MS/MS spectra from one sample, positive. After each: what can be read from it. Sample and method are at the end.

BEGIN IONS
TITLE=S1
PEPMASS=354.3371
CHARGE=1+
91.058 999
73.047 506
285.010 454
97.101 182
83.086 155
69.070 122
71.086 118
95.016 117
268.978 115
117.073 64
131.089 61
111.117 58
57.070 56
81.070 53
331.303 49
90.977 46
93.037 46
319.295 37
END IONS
Best ion formula, uncertain: C22H44NO2+. Some main peaks are unassigned, so the spectrum may be mixed. tR 154 s.

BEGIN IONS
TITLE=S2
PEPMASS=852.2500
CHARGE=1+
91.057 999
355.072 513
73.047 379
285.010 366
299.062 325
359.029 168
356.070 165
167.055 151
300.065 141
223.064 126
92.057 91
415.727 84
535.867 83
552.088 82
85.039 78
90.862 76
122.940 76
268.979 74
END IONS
Likely siloxane background ion. (p = 0.95). tR 205 s.

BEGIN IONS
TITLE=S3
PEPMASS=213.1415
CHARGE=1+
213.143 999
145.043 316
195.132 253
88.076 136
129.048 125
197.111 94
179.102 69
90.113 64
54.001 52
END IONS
Precursor loses H2O to 195.132. Formula: undetermined. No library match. tR 259 s.

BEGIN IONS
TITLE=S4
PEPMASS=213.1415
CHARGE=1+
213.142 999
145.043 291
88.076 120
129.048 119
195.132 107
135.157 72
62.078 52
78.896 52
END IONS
Precursor loses H2O to 195.132. Formula: undetermined. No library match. tR 313 s.

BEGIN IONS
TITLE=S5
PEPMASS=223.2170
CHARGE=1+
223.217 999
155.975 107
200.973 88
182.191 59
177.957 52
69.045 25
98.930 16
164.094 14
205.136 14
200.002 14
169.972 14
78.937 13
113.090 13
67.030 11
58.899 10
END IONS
Best ion formula, uncertain: C14H27N2+. This ion alone may not settle the call. tR 344 s.

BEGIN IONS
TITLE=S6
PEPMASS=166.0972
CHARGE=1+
124.087 999 C6H10N3+ (loss of C2H2O)
166.098 321 C8H12N3O+ precursor
125.072 112
125.081 111
83.061 85 C4H7N2+ (loss of C4H5NO)
69.045 78 C3H5N2+ (loss of C5H7NO)
142.967 77
125.972 68
149.071 55 C8H9N2O+ (loss of NH3)
148.087 54 C8H10N3+ (loss of H2O)
115.964 31
END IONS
C8H12N3O+; most likely C8H11N3O as [M+H]+. No structure assigned. (p = 0.87). tR 344 s.
Ranked candidates for C8H11N3O [M+H]+: N-(2,5-dimethylpyrimidin-4-yl)acetamide, CC(=O)Nc1nc(C)ncc1C (in silico) (0.09); CC(=O)Nc1cnc(C)nc1C (in silico) (0.04); CC(=O)Nc1nc(C)cnc1C (in silico) (0.04); something else (0.83)

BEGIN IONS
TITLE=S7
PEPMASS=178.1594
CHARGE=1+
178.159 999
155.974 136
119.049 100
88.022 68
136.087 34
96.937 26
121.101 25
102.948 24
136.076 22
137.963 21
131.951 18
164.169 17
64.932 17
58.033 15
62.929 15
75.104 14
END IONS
Best ion formula, uncertain: C12H20N+. tR 345 s.

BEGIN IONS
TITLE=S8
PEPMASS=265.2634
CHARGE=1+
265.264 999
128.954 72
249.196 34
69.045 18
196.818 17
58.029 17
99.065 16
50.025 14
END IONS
Formula: undetermined. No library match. tR 346 s.

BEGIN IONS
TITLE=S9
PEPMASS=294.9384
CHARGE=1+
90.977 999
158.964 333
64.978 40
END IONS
Likely inorganic or metal-containing ion. (p = 0.80). tR 350 s.

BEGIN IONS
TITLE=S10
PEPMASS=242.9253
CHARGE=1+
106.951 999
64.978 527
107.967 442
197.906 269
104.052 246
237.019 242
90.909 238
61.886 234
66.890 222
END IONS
Likely inorganic or metal-containing ion. (p = 0.65). tR 356 s.

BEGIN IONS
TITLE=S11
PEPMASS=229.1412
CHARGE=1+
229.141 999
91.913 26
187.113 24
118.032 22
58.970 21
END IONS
The ion is C10H22NaO4+. This ion alone may not settle the call. tR 602 s.

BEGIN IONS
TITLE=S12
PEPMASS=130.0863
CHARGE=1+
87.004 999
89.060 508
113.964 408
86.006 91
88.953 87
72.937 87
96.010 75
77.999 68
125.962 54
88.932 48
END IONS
Best ion formula, uncertain: C6H12NO2+. Some main peaks are unassigned, so the spectrum may be mixed. tR 603 s.

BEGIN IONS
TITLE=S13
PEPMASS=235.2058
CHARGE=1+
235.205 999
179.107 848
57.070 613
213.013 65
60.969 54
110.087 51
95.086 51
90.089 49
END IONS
The ion is C16H27O+. A better scan would help confirm this. tR 632 s.

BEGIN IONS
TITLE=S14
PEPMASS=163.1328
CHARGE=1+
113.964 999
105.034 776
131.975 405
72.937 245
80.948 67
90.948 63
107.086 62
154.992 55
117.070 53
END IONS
Formula: undetermined. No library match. tR 636 s.

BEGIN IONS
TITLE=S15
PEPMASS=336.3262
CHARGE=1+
95.086 999 C7H11+
81.070 943 C6H9+
83.086 713 C6H11+
319.300 675 C22H39O+ (loss of NH3)
109.101 629 C8H13+
69.070 608 C5H9+
97.101 539 C7H13+
67.055 474 C5H7+
336.328 432 C22H42NO+ precursor
301.290 418 C22H37+ (loss of H2O + NH3)
121.101 398 C9H13+
123.117 361 C9H15+
135.117 344 C10H15+
57.070 331 C4H9+
107.086 265 C8H11+
55.055 253 C4H7+
175.148 215 C13H19+ (loss of C9H23NO)
133.101 214 C10H13+
END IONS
Tentatively the lipid FA 22:2 amide (C22H41NO, [M+H]+). (p = 0.92). tR 640 s.

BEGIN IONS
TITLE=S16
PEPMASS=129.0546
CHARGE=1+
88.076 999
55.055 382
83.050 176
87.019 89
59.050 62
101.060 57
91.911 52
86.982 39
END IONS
The ion is C6H9O3+. Some main peaks are unassigned, so the spectrum may be mixed. tR 657 s.

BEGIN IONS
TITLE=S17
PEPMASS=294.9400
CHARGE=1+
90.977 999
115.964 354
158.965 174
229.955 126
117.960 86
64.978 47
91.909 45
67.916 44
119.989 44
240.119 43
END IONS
Likely inorganic or metal-containing ion. (p = 0.80). tR 721 s.

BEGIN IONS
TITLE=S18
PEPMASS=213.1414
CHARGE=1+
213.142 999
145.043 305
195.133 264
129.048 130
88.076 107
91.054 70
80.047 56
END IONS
Formula: undetermined. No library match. tR 759 s.

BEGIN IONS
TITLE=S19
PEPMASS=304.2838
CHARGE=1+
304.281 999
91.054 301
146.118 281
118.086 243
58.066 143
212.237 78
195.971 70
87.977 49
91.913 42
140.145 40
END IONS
Formula candidates: C17H38NO3+, score 0.78. Under C17H38NO3+: fragment formulas: 212.237 C14H30N+, 146.118 C7H16NO2+, 118.086 C5H12NO2+, 91.054 C7H7+, 58.066 C3H8N+. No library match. tR 788 s.

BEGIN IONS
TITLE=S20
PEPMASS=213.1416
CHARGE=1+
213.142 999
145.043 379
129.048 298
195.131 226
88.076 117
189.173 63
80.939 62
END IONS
Precursor loses H2O to 195.131. Formula: undetermined. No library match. tR 792 s.

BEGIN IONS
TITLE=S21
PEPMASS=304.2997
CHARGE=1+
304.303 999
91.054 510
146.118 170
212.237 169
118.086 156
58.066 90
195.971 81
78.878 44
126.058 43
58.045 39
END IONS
Formula: undetermined. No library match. tR 816 s.

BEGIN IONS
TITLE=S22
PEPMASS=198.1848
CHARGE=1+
91.054 999 C7H7+ (loss of C5H17NO)
198.185 479 C12H24NO+ precursor
74.097 366 C4H12N+ (loss of C8H12O)
158.154 178 C9H20NO+ (loss of C3H4)
100.076 40 C5H10NO+ (loss of C7H14)
115.964 36
92.057 31
END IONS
C12H24NO+; most likely C12H23NO as [M+H]+. No structure assigned. (p = 0.79). tR 816 s.

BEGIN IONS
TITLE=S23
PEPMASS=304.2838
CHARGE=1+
91.054 999 C7H7+
212.238 623 C14H30N+ (loss of C3H8O3)
146.118 444 C7H16NO2+ (loss of C10H22O)
118.086 434 C5H12NO2+ (loss of C12H26O)
58.066 253 C3H8N+
90.977 135
195.971 87
242.752 75
217.800 66
183.829 65
112.906 62
107.936 56
79.072 53
END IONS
C17H38NO3+; most likely C17H37NO3 as [M+H]+. No structure assigned. A better scan would help confirm this. (p = 0.85). tR 823 s.
Ranked candidates for C17H37NO3 [M+H]+: 2-[3-decoxypropyl(2-hydroxyethyl)amino]ethanol, CCCCCCCCCCOCCCN(CCO)CCO (0.29); 2-[2-hydroxyethyl-[3-(8-methylnonoxy)propyl]amino]ethanol, CC(C)CCCCCCCOCCCN(CCO)CCO (0.08); something else (0.63)

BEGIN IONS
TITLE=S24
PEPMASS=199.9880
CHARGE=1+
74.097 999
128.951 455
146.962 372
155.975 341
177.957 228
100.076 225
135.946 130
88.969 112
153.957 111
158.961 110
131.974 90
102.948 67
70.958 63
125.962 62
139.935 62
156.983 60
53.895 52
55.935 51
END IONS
Likely inorganic or metal-containing ion. (p = 0.80). tR 949 s.

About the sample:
Acquired on: Q Exactive
Study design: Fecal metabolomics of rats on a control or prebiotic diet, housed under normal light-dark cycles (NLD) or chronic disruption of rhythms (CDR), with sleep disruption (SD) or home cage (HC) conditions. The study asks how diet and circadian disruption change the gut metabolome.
Run type: blank
Data set: ONR Primary - Rat - fecal
